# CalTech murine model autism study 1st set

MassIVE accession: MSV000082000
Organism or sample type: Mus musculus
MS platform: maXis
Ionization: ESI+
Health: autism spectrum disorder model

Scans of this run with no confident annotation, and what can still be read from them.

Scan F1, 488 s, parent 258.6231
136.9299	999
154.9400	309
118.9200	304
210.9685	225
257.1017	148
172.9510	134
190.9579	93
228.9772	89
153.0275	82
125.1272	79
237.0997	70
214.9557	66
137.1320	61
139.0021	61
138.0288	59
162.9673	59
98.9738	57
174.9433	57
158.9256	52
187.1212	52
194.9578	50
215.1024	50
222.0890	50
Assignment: Likely inorganic or metal-containing ion. Confidence 0.80.

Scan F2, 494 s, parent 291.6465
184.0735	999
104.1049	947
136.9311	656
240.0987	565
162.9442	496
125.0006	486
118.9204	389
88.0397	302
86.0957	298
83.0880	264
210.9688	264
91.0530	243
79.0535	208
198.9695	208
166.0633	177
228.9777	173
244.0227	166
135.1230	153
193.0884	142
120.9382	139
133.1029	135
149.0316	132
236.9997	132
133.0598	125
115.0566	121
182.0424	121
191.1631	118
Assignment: Fragments with one fitting formula: 88.0397 C3H6NO2+, 86.0957 C5H12N+, 79.0535 C6H7+. Formula: undetermined. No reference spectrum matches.

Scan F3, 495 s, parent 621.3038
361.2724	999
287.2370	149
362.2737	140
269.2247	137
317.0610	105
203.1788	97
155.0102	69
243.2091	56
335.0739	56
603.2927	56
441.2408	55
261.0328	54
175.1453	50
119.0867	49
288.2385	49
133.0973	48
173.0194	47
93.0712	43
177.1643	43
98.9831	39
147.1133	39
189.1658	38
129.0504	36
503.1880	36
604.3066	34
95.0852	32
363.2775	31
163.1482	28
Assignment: Probably LPI 20:4, C29H49O12P, as [M+H]+. Confidence 0.87.

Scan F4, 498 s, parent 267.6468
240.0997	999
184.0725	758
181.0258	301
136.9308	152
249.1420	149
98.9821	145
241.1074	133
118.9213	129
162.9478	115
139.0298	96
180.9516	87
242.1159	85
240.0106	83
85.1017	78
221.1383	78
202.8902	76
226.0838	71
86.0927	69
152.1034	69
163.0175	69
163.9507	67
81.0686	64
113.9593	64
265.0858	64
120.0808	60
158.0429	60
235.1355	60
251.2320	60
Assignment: Formula: undetermined. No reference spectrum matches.

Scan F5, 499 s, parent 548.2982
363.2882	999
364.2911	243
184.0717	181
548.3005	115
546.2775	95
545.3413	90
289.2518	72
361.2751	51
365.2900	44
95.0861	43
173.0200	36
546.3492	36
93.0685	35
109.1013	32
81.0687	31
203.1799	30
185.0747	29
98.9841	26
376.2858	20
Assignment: Tentatively the lipid LPS 20:3 (C26H46NO9P, [M+H]+). Confidence 0.54.

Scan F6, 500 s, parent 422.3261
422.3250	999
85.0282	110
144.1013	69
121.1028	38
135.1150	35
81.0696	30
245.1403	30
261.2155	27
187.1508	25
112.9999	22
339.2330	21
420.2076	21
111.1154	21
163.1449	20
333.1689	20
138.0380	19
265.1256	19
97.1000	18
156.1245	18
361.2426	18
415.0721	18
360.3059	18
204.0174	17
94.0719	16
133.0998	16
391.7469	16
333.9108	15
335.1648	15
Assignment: Ion formula probably C25H44NO4+.

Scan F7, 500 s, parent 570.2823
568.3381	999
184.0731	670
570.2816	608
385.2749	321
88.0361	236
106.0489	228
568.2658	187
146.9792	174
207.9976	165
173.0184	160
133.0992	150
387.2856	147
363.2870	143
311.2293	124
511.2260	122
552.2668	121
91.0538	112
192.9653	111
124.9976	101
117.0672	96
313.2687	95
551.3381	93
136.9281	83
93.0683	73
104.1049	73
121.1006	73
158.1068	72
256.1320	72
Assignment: Mass differences fit H2O to 552.2668. The ion is C26H46NNaO9P+. This ion alone may not settle the call. Confidence 0.93.

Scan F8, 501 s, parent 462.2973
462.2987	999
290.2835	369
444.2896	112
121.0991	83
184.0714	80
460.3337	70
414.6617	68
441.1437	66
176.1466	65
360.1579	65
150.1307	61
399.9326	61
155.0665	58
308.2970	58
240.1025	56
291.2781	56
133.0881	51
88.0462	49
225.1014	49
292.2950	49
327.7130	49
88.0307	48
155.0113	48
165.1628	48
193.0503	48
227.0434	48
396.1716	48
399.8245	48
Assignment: Ion formula probably C23H45NO6P+. This scan alone may not settle the call.
